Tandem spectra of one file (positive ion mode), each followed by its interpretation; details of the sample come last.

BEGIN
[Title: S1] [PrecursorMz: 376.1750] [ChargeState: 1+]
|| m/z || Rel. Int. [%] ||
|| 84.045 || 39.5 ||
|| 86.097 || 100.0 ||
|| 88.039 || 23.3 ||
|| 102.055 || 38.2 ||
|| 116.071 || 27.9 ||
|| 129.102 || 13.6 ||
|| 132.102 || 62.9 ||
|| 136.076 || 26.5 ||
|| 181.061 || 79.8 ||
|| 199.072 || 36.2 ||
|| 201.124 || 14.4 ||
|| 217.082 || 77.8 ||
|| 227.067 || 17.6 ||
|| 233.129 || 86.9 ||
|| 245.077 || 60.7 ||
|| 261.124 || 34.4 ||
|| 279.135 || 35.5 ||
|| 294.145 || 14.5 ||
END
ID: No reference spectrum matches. No formula scored well. Fragments with one fitting formula: 136.076 C8H10NO+, 132.102 C6H14NO2+, 129.102 C6H13N2O+, 116.071 C5H10NO2+, 102.055 C4H8NO2+, 88.039 C3H6NO2+, 86.097 C5H12N+, 84.045 C4H6NO+. RT 1.5 min.

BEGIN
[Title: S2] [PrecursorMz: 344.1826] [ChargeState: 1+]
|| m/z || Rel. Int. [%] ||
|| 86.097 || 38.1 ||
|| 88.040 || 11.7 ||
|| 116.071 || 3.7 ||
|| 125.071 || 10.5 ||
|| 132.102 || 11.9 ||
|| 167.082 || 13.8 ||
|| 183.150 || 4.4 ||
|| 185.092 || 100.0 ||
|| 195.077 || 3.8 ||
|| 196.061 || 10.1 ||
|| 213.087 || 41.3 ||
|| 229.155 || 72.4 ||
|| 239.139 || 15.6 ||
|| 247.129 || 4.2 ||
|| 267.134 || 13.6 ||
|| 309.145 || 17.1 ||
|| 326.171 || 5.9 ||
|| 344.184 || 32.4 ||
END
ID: Tentatively Asp-Pro-Ile, CCC(C)C(NC(=O)C1CCCN1C(=O)C(N)CC(=O)O)C(=O)O or a related isomer (C15H25N3O6, [M+H]+). RT 1.5 min.
Assigned peaks: 86.097: C5H12N+ | 88.040: C3H6NO2+ | 125.071: C6H9N2O+ | 132.102: C6H14NO2+ | 167.082: C8H11N2O2+ | 183.150: C10H19N2O+ | 185.092: C8H13N2O3+ | 196.061: C9H10NO4+ | 213.087: C9H13N2O4+ | 229.155: C11H21N2O3+ | 239.139: C12H19N2O3+ | 247.129: C10H19N2O5+ | 267.134: C13H19N2O4+ | 309.145: C15H21N2O5+ | 326.171: C15H24N3O5+ | 344.184: C15H26N3O6+ precursor
Possible structures for C15H25N3O6 [M+H]+ (probability): 34% Asp-Pro-Ile, CCC(C)C(NC(=O)C1CCCN1C(=O)C(N)CC(=O)O)C(=O)O | 16% Asp-Pro-Leu, CC(C)CC(NC(=O)C1CCCN1C(=O)C(N)CC(=O)O)C(=O)O | 50% not listed

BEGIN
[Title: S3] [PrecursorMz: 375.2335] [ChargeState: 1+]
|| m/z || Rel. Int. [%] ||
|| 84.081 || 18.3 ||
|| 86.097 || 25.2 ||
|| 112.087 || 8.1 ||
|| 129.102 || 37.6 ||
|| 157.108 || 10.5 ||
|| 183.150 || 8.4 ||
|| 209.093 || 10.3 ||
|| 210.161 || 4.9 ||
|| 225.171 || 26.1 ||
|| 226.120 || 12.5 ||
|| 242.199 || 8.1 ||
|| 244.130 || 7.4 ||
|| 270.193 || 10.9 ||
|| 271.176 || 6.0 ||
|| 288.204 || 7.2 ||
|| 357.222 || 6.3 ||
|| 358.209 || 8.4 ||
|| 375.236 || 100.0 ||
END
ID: Best ion formula, uncertain: C15H31N6O5+. RT 1.5 min.
Assigned peaks: 84.081: C5H10N+ | 86.097: C5H12N+ | 112.087: C5H10N3+ | 129.102: C6H13N2O+ | 157.108: C6H13N4O+ | 183.150: C10H19N2O+ | 210.161: C11H20N3O+ | 225.171: C11H21N4O+ | 226.120: C10H16N3O3+ | 242.199: C11H24N5O+ | 270.193: C12H24N5O2+ | 271.176: C12H23N4O3+ | 288.204: C12H26N5O3+ | 358.209: C15H28N5O5+ | 375.236: C15H31N6O5+ precursor

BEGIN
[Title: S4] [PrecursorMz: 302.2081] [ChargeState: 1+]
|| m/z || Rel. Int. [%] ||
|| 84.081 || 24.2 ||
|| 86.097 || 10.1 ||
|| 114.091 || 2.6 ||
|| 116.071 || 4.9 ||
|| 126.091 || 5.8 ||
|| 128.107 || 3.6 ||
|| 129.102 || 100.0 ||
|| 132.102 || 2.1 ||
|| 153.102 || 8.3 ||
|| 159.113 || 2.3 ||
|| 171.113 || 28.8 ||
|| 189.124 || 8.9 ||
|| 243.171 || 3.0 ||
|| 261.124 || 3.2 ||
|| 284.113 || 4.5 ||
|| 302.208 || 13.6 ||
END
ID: C14H28N3O4+; most likely C14H27N3O4 as [M+H]+. No structure assigned. RT 1.5 min.
Assigned peaks: 84.081: C5H10N+ | 86.097: C5H12N+ | 116.071: C5H10NO2+ | 126.091: C7H12NO+ | 129.102: C6H13N2O+ | 153.102: C8H13N2O+ | 171.113: C8H15N2O2+ | 189.124: C8H17N2O3+ | 302.208: C14H28N3O4+ precursor
Possible structures for C14H27N3O4 [M+H]+ (probability): 8% CC(=O)NC(CCCCN)C(=O)NC(CC(C)C)C(=O)O (in silico) | 3% CCC(C)C(NC(=O)C(CCCCN)NC(C)=O)C(=O)O (in silico) | 89% not listed

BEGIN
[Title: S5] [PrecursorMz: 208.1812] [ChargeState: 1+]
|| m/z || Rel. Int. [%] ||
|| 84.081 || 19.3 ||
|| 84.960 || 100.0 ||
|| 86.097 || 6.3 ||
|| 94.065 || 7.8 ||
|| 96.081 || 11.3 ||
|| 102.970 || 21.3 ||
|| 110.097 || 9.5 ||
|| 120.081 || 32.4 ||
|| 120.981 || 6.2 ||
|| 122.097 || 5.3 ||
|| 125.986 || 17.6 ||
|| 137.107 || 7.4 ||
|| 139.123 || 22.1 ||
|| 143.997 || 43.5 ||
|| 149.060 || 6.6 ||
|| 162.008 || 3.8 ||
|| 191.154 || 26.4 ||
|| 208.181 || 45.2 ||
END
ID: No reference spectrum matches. No formula scored well. Neutral losses: NH3 to 191.154. Fragments with one fitting formula: 139.123 C8H15N2+, 137.107 C8H13N2+, 122.097 C8H12N+, 120.081 C8H10N+, 110.097 C7H12N+, 96.081 C6H10N+, 94.065 C6H8N+, 86.097 C5H12N+, 84.081 C5H10N+. RT 1.6 min.

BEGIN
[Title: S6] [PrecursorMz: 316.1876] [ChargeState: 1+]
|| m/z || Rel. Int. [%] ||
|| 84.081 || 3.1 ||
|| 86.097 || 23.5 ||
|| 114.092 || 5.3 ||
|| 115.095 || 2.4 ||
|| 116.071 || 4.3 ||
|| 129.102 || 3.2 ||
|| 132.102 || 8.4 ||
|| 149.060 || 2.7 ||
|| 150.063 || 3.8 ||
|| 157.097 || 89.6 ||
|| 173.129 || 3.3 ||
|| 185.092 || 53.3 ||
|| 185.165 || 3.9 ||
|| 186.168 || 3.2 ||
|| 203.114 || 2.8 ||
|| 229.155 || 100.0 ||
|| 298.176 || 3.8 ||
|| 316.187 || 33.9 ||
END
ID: C14H26N3O5+; most likely C14H25N3O5 as [M+H]+. No structure assigned. RT 1.6 min.
Assigned peaks: 86.097: C5H12N+ | 114.092: C6H12NO+ | 116.071: C5H10NO2+ | 132.102: C6H14NO2+ | 157.097: C7H13N2O2+ | 185.092: C8H13N2O3+ | 229.155: C11H21N2O3+ | 316.187: C14H26N3O5+ precursor
Possible structures for C14H25N3O5 [M+H]+ (probability): 30% Ser-Pro-Ile, CCC(C)C(NC(=O)C1CCCN1C(=O)C(N)CO)C(=O)O | 21% Ser-Pro-Leu, CC(C)CC(NC(=O)C1CCCN1C(=O)C(N)CO)C(=O)O | 49% not listed

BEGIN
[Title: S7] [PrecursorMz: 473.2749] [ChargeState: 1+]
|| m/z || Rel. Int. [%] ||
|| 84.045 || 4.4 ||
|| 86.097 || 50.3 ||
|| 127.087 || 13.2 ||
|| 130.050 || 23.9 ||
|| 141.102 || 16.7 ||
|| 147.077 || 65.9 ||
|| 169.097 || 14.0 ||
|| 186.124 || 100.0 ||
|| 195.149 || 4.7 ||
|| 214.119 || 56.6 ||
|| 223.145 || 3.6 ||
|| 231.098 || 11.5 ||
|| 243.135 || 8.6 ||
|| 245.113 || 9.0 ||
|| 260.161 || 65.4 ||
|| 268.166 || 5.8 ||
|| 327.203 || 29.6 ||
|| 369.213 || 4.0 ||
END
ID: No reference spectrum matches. No formula scored well. Fragments with one fitting formula: 169.097 C8H13N2O2+, 147.077 C5H11N2O3+, 141.102 C7H13N2O+, 130.050 C5H8NO3+, 127.087 C6H11N2O+, 86.097 C5H12N+. RT 1.6 min.

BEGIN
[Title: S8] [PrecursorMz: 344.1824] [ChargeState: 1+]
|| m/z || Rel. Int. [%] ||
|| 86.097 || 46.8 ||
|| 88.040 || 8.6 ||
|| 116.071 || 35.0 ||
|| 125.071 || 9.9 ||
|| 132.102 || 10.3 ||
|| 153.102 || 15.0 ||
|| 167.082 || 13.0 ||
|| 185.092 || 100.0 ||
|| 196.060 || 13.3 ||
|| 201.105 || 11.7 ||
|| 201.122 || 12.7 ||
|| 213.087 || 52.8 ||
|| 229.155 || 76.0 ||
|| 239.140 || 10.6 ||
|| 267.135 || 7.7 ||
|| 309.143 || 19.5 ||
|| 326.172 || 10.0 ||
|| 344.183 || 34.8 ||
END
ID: Tentatively Asp-Pro-Ile, CCC(C)C(NC(=O)C1CCCN1C(=O)C(N)CC(=O)O)C(=O)O or a related isomer (C15H25N3O6, [M+H]+). RT 1.6 min.
Assigned peaks: 86.097: C5H12N+ | 88.040: C3H6NO2+ | 116.071: C5H10NO2+ | 125.071: C6H9N2O+ | 132.102: C6H14NO2+ | 153.102: C8H13N2O+ | 167.082: C8H11N2O2+ | 185.092: C8H13N2O3+ | 196.060: C9H10NO4+ | 213.087: C9H13N2O4+ | 229.155: C11H21N2O3+ | 239.140: C12H19N2O3+ | 267.135: C13H19N2O4+ | 326.172: C15H24N3O5+ | 344.183: C15H26N3O6+ precursor
Possible structures for C15H25N3O6 [M+H]+ (probability): 34% Asp-Pro-Ile, CCC(C)C(NC(=O)C1CCCN1C(=O)C(N)CC(=O)O)C(=O)O | 16% Asp-Pro-Leu, CC(C)CC(NC(=O)C1CCCN1C(=O)C(N)CC(=O)O)C(=O)O | 50% not listed

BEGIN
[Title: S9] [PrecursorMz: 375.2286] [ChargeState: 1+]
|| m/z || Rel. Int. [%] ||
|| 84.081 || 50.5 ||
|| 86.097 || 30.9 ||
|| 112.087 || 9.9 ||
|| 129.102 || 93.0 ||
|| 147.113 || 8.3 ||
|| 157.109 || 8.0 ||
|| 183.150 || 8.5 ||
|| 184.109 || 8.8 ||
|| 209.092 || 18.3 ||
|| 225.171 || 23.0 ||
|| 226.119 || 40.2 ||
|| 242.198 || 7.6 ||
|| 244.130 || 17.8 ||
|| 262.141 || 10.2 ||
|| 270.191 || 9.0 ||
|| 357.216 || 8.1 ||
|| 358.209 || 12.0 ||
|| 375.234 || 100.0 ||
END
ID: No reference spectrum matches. No formula scored well. Fragments with one fitting formula: 147.113 C6H15N2O2+, 129.102 C6H13N2O+, 112.087 C5H10N3+, 86.097 C5H12N+, 84.081 C5H10N+. RT 1.6 min.

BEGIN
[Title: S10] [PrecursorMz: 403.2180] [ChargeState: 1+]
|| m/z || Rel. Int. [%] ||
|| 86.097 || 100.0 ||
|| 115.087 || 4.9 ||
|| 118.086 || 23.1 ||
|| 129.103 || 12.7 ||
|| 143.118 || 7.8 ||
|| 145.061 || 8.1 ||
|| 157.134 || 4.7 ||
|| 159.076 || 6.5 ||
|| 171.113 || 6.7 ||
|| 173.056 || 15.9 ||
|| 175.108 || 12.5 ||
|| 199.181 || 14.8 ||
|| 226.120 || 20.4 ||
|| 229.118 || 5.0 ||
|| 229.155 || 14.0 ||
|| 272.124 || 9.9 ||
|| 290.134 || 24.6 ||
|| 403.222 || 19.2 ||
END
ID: Best ion formula, uncertain: C17H31N4O7+. A better scan would help confirm this. RT 1.7 min.
Assigned peaks: 86.097: C5H12N+ | 115.087: C5H11N2O+ | 118.086: C5H12NO2+ | 129.103: C6H13N2O+ | 143.118: C7H15N2O+ | 145.061: C5H9N2O3+ | 157.134: C8H17N2O+ | 159.076: C6H11N2O3+ | 171.113: C8H15N2O2+ | 173.056: C6H9N2O4+ | 175.108: C7H15N2O3+ | 199.181: C11H23N2O+ | 226.120: C10H16N3O3+ | 229.118: C10H17N2O4+ | 229.155: C11H21N2O3+ | 272.124: C11H18N3O5+ | 290.134: C11H20N3O6+ | 403.222: C17H31N4O7+ precursor

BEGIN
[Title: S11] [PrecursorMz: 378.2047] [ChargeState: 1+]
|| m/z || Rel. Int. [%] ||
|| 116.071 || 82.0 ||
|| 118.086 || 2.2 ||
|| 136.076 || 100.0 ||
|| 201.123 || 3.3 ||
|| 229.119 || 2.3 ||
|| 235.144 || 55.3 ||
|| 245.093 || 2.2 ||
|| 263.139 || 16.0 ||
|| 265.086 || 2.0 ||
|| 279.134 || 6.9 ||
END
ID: Tentatively Tyr-Val-Pro, CC(C)C(NC(=O)C(N)Cc1ccc(O)cc1)C(=O)N1CCCC1C(=O)O or a related isomer (C19H27N3O5, [M+H]+). Class: Carboxylic acids and derivatives. RT 1.7 min.
Assigned peaks: 116.071: C5H10NO2+ | 136.076: C8H10NO+ | 235.144: C13H19N2O2+ | 263.139: C14H19N2O3+ | 279.134: C14H19N2O4+
Possible structures for C19H27N3O5 [M+H]+ (probability): 27% Val-Tyr-Pro, CC(C)C(N)C(=O)NC(Cc1ccc(O)cc1)C(=O)N1CCCC1C(=O)O | 20% Tyr-Val-Pro, CC(C)C(NC(=O)C(N)Cc1ccc(O)cc1)C(=O)N1CCCC1C(=O)O | 53% not listed

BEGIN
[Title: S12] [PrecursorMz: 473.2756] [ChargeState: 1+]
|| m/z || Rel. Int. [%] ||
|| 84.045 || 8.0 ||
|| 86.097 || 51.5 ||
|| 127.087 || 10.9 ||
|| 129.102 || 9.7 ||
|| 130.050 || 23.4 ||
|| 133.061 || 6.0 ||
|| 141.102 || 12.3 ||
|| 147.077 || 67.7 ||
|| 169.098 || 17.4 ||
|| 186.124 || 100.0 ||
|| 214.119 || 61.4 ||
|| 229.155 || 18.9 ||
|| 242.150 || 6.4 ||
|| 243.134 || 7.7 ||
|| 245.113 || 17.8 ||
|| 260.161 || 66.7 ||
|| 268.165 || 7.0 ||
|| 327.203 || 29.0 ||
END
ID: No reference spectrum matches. No formula scored well. Fragments with one fitting formula: 169.098 C8H13N2O2+, 147.077 C5H11N2O3+, 141.102 C7H13N2O+, 130.050 C5H8NO3+, 129.102 C6H13N2O+, 127.087 C6H11N2O+, 86.097 C5H12N+, 84.045 C4H6NO+. RT 1.7 min.

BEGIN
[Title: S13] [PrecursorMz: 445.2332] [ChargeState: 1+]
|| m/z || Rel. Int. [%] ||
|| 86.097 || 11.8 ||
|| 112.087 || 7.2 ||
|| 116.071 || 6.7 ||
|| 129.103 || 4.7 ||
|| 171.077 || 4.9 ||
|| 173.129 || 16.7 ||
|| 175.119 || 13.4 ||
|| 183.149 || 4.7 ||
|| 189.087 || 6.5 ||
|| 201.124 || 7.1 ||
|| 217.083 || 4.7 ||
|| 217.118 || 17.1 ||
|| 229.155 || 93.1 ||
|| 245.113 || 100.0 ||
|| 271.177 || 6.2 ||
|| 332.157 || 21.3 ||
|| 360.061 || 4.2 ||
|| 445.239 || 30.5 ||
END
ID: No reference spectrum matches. No formula scored well. Fragments with one fitting formula: 173.129 C8H17N2O2+, 116.071 C5H10NO2+, 112.087 C5H10N3+, 86.097 C5H12N+. RT 1.7 min.

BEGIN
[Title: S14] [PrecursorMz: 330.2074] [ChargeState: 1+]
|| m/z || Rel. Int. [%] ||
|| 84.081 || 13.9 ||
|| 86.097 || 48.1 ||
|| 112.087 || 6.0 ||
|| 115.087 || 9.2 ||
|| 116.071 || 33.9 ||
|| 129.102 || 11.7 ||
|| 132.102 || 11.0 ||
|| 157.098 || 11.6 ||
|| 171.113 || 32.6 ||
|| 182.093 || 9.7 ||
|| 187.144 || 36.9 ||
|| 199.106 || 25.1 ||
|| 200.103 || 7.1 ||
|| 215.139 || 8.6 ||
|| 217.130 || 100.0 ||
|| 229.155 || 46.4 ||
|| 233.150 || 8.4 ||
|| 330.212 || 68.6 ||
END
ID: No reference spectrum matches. No formula scored well. Fragments with one fitting formula: 132.102 C6H14NO2+, 129.102 C6H13N2O+, 116.071 C5H10NO2+, 115.087 C5H11N2O+, 112.087 C5H10N3+, 86.097 C5H12N+, 84.081 C5H10N+. RT 1.7 min.

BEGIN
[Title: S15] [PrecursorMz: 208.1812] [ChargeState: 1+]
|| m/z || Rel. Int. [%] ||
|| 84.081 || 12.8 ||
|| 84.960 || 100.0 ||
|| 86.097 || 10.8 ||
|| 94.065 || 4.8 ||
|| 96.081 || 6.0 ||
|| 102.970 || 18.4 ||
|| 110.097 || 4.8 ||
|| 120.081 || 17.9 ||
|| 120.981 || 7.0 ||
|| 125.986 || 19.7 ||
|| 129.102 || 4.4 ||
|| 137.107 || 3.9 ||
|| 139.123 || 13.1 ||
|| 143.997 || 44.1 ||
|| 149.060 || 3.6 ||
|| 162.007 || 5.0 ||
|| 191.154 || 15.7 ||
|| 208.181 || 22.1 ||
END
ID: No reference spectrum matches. No formula scored well. Neutral losses: NH3 to 191.154. Fragments with one fitting formula: 139.123 C8H15N2+, 120.081 C8H10N+, 96.081 C6H10N+, 86.097 C5H12N+, 84.081 C5H10N+. RT 1.7 min.

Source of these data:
Organism: Bacillus subtilis
Acquired on: Q Exactive
Dataset: Bacillus-Fungus interaction IV
Repository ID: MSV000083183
